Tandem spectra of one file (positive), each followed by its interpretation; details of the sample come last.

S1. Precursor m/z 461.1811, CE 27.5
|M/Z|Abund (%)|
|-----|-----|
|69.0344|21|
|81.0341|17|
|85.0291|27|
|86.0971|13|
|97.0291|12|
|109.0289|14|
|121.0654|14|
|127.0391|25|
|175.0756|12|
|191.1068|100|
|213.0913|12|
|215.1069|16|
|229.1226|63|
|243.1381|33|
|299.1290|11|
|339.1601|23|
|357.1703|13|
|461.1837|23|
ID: Mass differences fit C6H10O5 to 299.1290. Low-mass fragments fit 127.0391 C6H7O3+, 121.0654 C8H9O+, 109.0289 C6H5O2+, 97.0291 C5H5O2+, 86.0971 C5H12N+, 85.0291 C4H5O2+, 81.0341 C5H5O+.

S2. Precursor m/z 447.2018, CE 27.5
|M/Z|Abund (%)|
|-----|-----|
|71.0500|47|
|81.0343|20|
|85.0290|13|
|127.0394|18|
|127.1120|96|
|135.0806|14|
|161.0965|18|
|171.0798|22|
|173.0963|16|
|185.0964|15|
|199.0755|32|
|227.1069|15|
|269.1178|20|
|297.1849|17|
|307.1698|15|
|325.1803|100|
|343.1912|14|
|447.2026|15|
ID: Tentative composition C24H31O8+.
Annotated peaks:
- 71.0500: C4H7O+
- 81.0343: C5H5O+
- 85.0290: C4H5O2+
- 127.0394: C6H7O3+
- 127.1120: C8H15O+
- 135.0806: C9H11O+
- 161.0965: C11H13O+
- 173.0963: C12H13O+
- 185.0964: C13H13O+
- 199.0755: C13H11O2+
- 227.1069: C15H15O2+
- 269.1178: C17H17O3+
- 297.1849: C20H25O2+
- 307.1698: C21H23O2+
- 325.1803: C21H25O3+
- 343.1912: C21H27O4+
- 447.2026: C24H31O8+ (precursor)

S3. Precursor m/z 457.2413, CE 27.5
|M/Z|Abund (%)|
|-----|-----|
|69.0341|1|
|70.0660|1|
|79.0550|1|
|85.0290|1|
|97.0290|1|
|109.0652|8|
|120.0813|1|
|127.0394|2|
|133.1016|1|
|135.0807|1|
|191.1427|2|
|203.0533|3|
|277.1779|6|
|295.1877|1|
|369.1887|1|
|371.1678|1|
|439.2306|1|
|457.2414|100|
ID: Mass differences fit C6H12O6 to 277.1779. Low-mass fragments fit 135.0807 C9H11O+, 133.1016 C10H13+, 127.0394 C6H7O3+, 120.0813 C8H10N+, 109.0652 C7H9O+, 97.0290 C5H5O2+, 85.0290 C4H5O2+, 79.0550 C6H7+, 69.0341 C4H5O+.

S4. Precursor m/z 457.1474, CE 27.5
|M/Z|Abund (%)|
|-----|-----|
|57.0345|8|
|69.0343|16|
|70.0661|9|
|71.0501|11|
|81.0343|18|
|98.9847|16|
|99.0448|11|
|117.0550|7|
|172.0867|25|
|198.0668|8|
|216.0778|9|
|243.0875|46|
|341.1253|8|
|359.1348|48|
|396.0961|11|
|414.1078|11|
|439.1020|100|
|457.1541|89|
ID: Low-mass fragments fit 117.0550 C5H9O3+, 99.0448 C5H7O2+.

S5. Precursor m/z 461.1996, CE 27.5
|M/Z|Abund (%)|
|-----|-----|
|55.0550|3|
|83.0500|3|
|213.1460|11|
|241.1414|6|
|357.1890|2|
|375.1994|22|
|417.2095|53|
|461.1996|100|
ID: Tentative composition C19H34NaO11+.
Annotated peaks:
- 55.0550: C4H7+
- 83.0500: C5H7O+
- 213.1460: C10H22NaO3+
- 241.1414: C11H22NaO4+
- 357.1890: C16H30NaO7+
- 375.1994: C16H32NaO8+ (C3H2O3 lost)
- 417.2095: C18H34NaO9+ (CO2 lost)
- 461.1996: C19H34NaO11+ (precursor)

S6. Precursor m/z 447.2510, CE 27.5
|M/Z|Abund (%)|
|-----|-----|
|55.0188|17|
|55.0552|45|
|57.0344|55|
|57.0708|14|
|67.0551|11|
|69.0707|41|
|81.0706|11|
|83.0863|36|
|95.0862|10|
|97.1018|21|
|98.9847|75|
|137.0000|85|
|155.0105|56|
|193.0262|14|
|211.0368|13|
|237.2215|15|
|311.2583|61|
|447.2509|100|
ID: Low-mass fragments fit 97.1018 C7H13+, 95.0862 C7H11+, 83.0863 C6H11+, 81.0706 C6H9+. Formula candidates: C22H40O7P+, score 0.34.

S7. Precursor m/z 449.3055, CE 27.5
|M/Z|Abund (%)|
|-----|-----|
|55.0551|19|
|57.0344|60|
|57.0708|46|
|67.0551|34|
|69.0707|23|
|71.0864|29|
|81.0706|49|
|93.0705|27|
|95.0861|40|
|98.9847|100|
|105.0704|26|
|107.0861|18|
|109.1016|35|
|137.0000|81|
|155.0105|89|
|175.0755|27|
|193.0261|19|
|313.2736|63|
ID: Low-mass fragments fit 109.1016 C8H13+, 107.0861 C8H11+, 105.0704 C8H9+, 95.0861 C7H11+, 93.0705 C7H9+, 81.0706 C6H9+.

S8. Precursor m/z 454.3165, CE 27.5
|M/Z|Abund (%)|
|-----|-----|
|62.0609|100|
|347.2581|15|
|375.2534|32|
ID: Tentative composition C25H44NO6+.
Annotated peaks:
- 62.0609: C2H8NO+
- 347.2581: C22H35O3+
- 375.2534: C23H35O4+ (C2H9NO2 lost)

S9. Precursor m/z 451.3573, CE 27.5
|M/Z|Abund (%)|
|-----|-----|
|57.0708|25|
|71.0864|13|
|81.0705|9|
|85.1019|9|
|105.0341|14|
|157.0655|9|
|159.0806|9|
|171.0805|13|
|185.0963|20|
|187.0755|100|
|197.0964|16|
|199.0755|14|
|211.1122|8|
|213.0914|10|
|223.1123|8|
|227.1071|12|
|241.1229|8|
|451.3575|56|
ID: [M+H]+ of C31H46O2; a weak lead is Phylloquinone, CC(=CCC1=C(C)C(=O)c2ccccc2C1=O)CCCC(C)CCCC(C)CCCC(C)C or something close to it. Likely class: Prenol lipids.
Ranked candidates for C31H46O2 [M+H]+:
- Phylloquinone, CC(=CCC1=C(C)C(=O)c2ccccc2C1=O)CCCC(C)CCCC(C)CCCC(C)C (0.56)
- CC(=CCC1=C(C)C(=O)c2ccccc2C1=O)CCCC(C)CCC(C)CCCCC(C)C (0.13)
- Cc1c2c(c3ccccc3c1O)OC(C)(CCCC(C)CCCC(C)CCCC(C)C)C=C2 (0.06)
- other (0.25)
Annotated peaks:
- 57.0708: C4H9+
- 71.0864: C5H11+
- 81.0705: C6H9+
- 85.1019: C6H13+
- 105.0341: C7H5O+
- 157.0655: C11H9O+
- 159.0806: C11H11O+
- 171.0805: C12H11O+
- 185.0963: C13H13O+
- 187.0755: C12H11O2+
- 197.0964: C14H13O+
- 199.0755: C13H11O2+
- 211.1122: C15H15O+
- 213.0914: C14H13O2+
- 223.1123: C16H15O+
- 227.1071: C15H15O2+
- 241.1229: C16H17O2+
- 451.3575: C31H47O2+ (precursor)

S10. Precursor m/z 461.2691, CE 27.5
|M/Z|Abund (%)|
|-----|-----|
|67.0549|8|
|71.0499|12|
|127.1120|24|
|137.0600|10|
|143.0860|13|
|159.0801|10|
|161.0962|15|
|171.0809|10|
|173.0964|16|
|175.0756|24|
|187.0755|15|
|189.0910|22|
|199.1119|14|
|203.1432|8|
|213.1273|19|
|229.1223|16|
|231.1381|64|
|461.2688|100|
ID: Tentative composition C30H37O4+.
Annotated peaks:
- 67.0549: C5H7+
- 71.0499: C4H7O+
- 127.1120: C8H15O+
- 137.0600: C8H9O2+
- 143.0860: C11H11+
- 159.0801: C11H11O+
- 161.0962: C11H13O+
- 171.0809: C12H11O+
- 173.0964: C12H13O+
- 175.0756: C11H11O2+
- 187.0755: C12H11O2+
- 189.0910: C12H13O2+
- 199.1119: C14H15O+
- 203.1432: C14H19O+
- 213.1273: C15H17O+
- 229.1223: C15H17O2+
- 231.1381: C15H19O2+
- 461.2688: C30H37O4+ (precursor)

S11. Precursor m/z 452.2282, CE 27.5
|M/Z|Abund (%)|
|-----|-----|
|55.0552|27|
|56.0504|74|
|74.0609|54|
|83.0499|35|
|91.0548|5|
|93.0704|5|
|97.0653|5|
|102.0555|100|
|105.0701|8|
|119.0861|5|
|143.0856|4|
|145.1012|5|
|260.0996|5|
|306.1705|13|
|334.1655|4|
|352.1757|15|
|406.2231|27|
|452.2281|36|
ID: C23H34NO8+; most likely C23H33NO8 as [M+H]+. No structure assigned.
Annotated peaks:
- 55.0552: C4H7+
- 56.0504: C3H6N+
- 74.0609: C3H8NO+
- 83.0499: C5H7O+
- 91.0548: C7H7+
- 93.0704: C7H9+
- 97.0653: C6H9O+
- 102.0555: C4H8NO2+
- 105.0701: C8H9+
- 119.0861: C9H11+
- 143.0856: C11H11+
- 145.1012: C11H13+
- 306.1705: C17H24NO4+
- 334.1655: C18H24NO5+
- 352.1757: C18H26NO6+
- 406.2231: C22H32NO6+ (CH2O2 lost)
- 452.2281: C23H34NO8+ (precursor)

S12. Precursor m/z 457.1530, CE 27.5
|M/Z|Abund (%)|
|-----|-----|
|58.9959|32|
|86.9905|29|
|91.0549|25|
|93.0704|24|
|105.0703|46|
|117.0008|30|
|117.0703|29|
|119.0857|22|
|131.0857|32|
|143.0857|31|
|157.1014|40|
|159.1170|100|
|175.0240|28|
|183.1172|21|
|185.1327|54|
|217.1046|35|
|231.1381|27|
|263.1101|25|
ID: Tentative composition C21H29O9S+.
Annotated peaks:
- 58.9959: C2H3S+
- 86.9905: C3H3OS+
- 91.0549: C7H7+
- 93.0704: C7H9+
- 105.0703: C8H9+
- 117.0008: C4H5O2S+
- 117.0703: C9H9+
- 119.0857: C9H11+
- 131.0857: C10H11+
- 143.0857: C11H11+
- 157.1014: C12H13+
- 159.1170: C12H15+
- 175.0240: C6H7O6+
- 183.1172: C14H15+
- 185.1327: C14H17+
- 217.1046: C14H17S+
- 231.1381: C15H19O2+
- 263.1101: C15H19O2S+

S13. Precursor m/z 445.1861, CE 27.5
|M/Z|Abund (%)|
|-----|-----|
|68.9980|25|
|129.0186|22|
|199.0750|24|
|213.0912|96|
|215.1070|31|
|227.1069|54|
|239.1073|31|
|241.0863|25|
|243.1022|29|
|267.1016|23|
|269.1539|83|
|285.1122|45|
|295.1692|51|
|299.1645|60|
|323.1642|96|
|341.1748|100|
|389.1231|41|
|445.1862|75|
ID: Tentative composition C24H29O8+.
Annotated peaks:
- 68.9980: C3HO2+
- 129.0186: C5H5O4+
- 199.0750: C13H11O2+
- 213.0912: C14H13O2+
- 215.1070: C14H15O2+
- 227.1069: C15H15O2+
- 239.1073: C16H15O2+
- 241.0863: C15H13O3+
- 243.1022: C15H15O3+
- 267.1016: C17H15O3+
- 269.1539: C18H21O2+
- 285.1122: C17H17O4+
- 295.1692: C20H23O2+
- 299.1645: C19H23O3+
- 323.1642: C21H23O3+
- 341.1748: C21H25O4+
- 389.1231: C20H21O8+ (C4H8 lost)
- 445.1862: C24H29O8+ (precursor)

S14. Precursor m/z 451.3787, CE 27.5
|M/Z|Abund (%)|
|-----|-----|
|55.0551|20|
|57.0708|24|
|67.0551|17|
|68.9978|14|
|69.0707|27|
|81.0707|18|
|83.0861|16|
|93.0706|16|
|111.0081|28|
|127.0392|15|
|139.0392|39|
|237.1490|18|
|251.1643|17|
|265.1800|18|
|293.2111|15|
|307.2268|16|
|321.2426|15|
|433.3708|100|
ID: C28H51O4+; most likely C28H50O4 as [M+H]+. No structure assigned. Likely class: Fatty Acyls.
Ranked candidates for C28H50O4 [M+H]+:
- O=c1cc(O)cc(CCCCCCCCCCCCCCCCCCCCCCCO)o1 (in silico) (0.13)
- CCCCCCCCCCCCCCCCCCCCCC(O)Cc1cc(O)cc(=O)o1 (in silico) (0.05)
- other (0.82)
Annotated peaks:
- 55.0551: C4H7+
- 57.0708: C4H9+
- 67.0551: C5H7+
- 68.9978: C3HO2+
- 69.0707: C5H9+
- 81.0707: C6H9+
- 83.0861: C6H11+
- 93.0706: C7H9+
- 111.0081: C5H3O3+
- 127.0392: C6H7O3+
- 139.0392: C7H7O3+
- 237.1490: C14H21O3+
- 251.1643: C15H23O3+
- 265.1800: C16H25O3+
- 293.2111: C18H29O3+
- 307.2268: C19H31O3+
- 321.2426: C20H33O3+

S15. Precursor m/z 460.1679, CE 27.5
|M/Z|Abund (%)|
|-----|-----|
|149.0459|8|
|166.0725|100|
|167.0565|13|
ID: Low-mass fragments fit 167.0565 C6H7N4O2+, 166.0725 C6H8N5O+, 149.0459 C6H5N4O+. Formula candidates: C17H26N5O10+, score 0.50.

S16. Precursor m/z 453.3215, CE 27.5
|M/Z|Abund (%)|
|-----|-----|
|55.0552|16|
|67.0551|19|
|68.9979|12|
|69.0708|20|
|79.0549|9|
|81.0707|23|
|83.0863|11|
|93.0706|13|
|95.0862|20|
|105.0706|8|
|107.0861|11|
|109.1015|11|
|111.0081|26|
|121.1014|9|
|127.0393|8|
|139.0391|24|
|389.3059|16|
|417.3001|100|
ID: Tentative composition C26H45O6+.
Annotated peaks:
- 55.0552: C4H7+
- 67.0551: C5H7+
- 68.9979: C3HO2+
- 69.0708: C5H9+
- 79.0549: C6H7+
- 81.0707: C6H9+
- 83.0863: C6H11+
- 93.0706: C7H9+
- 95.0862: C7H11+
- 105.0706: C8H9+
- 107.0861: C8H11+
- 109.1015: C8H13+
- 111.0081: C5H3O3+
- 121.1014: C9H13+
- 127.0393: C6H7O3+
- 139.0391: C7H7O3+
- 389.3059: C25H41O3+ (CH2O2 + H2O lost)
- 417.3001: C26H41O4+ (2 H2O lost)

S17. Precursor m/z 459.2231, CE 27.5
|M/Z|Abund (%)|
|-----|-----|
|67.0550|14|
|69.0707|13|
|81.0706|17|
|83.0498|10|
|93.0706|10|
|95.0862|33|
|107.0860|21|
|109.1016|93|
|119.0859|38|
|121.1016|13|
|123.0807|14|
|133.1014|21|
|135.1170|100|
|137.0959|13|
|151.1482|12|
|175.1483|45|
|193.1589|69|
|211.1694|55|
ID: [M+H]+ of C22H34O10; a weak lead is CC1=CC(=O)CC(C)(C)C1CCC(C)OC1OC(COC(=O)CC(=O)O)C(O)C(O)C1O or something close to it. Likely class: Fatty Acyls.
Ranked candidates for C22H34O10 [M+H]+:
- CC1=CC(=O)CC(C)(C)C1CCC(C)OC1OC(COC(=O)CC(=O)O)C(O)C(O)C1O (0.68)
- other (0.32)
Annotated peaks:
- 67.0550: C5H7+
- 69.0707: C5H9+
- 81.0706: C6H9+
- 83.0498: C5H7O+
- 93.0706: C7H9+
- 95.0862: C7H11+
- 107.0860: C8H11+
- 109.1016: C8H13+
- 119.0859: C9H11+
- 121.1016: C9H13+
- 123.0807: C8H11O+
- 133.1014: C10H13+
- 135.1170: C10H15+
- 137.0959: C9H13O+
- 151.1482: C11H19+
- 175.1483: C13H19+
- 193.1589: C13H21O+
- 211.1694: C13H23O2+

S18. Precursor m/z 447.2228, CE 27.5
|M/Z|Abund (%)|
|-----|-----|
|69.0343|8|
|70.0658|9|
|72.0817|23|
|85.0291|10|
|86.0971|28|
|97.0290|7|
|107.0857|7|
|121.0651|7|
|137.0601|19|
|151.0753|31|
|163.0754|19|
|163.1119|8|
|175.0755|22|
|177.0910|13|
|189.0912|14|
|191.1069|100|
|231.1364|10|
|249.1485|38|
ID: Low-mass fragments fit 163.1119 C11H15O+, 137.0601 C8H9O2+, 121.0651 C8H9O+, 107.0857 C8H11+, 97.0290 C5H5O2+, 86.0971 C5H12N+, 85.0291 C4H5O2+, 70.0658 C4H8N+. Possible markers: 86.0971 (leucine or isoleucine immonium).

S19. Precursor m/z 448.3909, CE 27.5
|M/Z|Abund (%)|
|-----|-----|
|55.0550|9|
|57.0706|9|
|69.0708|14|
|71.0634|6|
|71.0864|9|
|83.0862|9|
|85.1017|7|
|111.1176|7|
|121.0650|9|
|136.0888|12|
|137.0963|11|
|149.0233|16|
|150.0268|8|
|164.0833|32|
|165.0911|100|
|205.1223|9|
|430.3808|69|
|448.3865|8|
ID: Mass differences fit H2O to 430.3808. Low-mass fragments fit 137.0963 C9H13O+, 121.0650 C8H9O+, 111.1176 C8H15+, 85.1017 C6H13+, 83.0862 C6H11+. Formula candidates: C27H50N3O2+, score 0.15.

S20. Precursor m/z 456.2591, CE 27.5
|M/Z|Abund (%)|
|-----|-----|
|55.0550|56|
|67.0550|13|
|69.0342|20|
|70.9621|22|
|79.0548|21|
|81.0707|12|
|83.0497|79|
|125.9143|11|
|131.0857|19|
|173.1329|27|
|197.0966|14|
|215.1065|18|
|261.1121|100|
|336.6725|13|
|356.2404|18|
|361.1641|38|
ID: Tentative composition C23H38NO8+.
Annotated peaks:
- 55.0550: C4H7+
- 67.0550: C5H7+
- 69.0342: C4H5O+
- 79.0548: C6H7+
- 81.0707: C6H9+
- 83.0497: C5H7O+
- 131.0857: C10H11+
- 173.1329: C13H17+
- 197.0966: C14H13O+
- 215.1065: C14H15O2+

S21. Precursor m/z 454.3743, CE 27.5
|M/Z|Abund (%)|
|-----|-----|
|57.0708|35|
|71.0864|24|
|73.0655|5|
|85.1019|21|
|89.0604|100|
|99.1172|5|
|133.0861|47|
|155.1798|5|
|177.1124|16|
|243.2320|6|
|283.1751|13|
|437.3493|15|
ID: [M+NH4]+ of C23H48O7; a weak lead is CCCCCCCCCCCOCCOCCOCCOCCOCCOCCO or something close to it. Likely class: Organooxygen compounds.
Ranked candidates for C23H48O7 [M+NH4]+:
- CCCCCCCCCCCOCCOCCOCCOCCOCCOCCO (0.66)
- other (0.34)
Annotated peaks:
- 57.0708: C4H9+
- 71.0864: C5H11+
- 73.0655: C4H9O+
- 85.1019: C6H13+
- 89.0604: C4H9O2+
- 99.1172: C7H15+
- 133.0861: C6H13O3+
- 155.1798: C11H23+
- 177.1124: C8H17O4+
- 243.2320: C15H31O2+
- 283.1751: C12H27O7+
- 437.3493: C23H49O7+ (NH3 lost)

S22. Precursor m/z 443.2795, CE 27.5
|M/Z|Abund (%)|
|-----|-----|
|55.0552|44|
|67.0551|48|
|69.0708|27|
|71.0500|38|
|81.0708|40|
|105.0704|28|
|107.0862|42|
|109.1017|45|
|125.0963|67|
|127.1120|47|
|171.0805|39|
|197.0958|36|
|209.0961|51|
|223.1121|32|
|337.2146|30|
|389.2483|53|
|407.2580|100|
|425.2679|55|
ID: Tentative composition C27H39O5+.
Annotated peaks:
- 55.0552: C4H7+
- 67.0551: C5H7+
- 69.0708: C5H9+
- 71.0500: C4H7O+
- 81.0708: C6H9+
- 105.0704: C8H9+
- 107.0862: C8H11+
- 109.1017: C8H13+
- 125.0963: C8H13O+
- 127.1120: C8H15O+
- 171.0805: C12H11O+
- 197.0958: C14H13O+
- 209.0961: C15H13O+
- 223.1121: C16H15O+
- 389.2483: C27H33O2+ (3 H2O lost)

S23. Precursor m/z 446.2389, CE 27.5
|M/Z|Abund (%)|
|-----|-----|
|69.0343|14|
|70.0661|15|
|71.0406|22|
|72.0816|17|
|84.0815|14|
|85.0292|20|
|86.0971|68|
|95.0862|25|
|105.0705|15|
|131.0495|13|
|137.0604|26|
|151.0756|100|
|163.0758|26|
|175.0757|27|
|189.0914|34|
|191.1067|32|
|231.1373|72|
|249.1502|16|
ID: Tentative composition C21H36NO9+.
Annotated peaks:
- 69.0343: C4H5O+
- 85.0292: C4H5O2+
- 95.0862: C7H11+
- 105.0705: C8H9+
- 131.0495: C9H7O+
- 137.0604: C8H9O2+
- 151.0756: C9H11O2+
- 163.0758: C10H11O2+
- 175.0757: C11H11O2+
- 189.0914: C12H13O2+
- 191.1067: C12H15O2+
- 249.1502: C15H21O3+

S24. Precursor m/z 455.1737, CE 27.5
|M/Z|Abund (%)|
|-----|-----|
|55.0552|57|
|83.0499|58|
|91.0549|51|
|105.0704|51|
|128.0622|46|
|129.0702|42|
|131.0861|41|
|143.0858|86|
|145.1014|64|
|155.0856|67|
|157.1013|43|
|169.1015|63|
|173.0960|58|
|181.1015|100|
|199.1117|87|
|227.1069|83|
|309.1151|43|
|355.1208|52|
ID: Low-mass fragments fit 169.1015 C13H13+, 157.1013 C12H13+, 155.0856 C12H11+, 145.1014 C11H13+, 143.0858 C11H11+, 131.0861 C10H11+, 129.0702 C10H9+, 105.0704 C8H9+, 91.0549 C7H7+. Possible markers: 91.0549 (benzyl or tropylium).

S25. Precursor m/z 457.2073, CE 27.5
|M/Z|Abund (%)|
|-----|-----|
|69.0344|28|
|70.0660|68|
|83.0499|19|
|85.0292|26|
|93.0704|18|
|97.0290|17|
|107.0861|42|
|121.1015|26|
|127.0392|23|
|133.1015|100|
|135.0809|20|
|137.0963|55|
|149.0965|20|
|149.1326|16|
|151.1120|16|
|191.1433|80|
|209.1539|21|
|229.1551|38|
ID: Mass differences fit C12H20O10 to 133.1015. Low-mass fragments fit 151.1120 C10H15O+, 149.1326 C11H17+, 149.0965 C10H13O+, 137.0963 C9H13O+, 135.0809 C9H11O+, 133.1015 C10H13+, 127.0392 C6H7O3+, 121.1015 C9H13+, 107.0861 C8H11+, 97.0290 C5H5O2+, 93.0704 C7H9+.

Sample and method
Source given for the study: Helianthus annuus
Mass spectrometer: Q Exactive
Dataset: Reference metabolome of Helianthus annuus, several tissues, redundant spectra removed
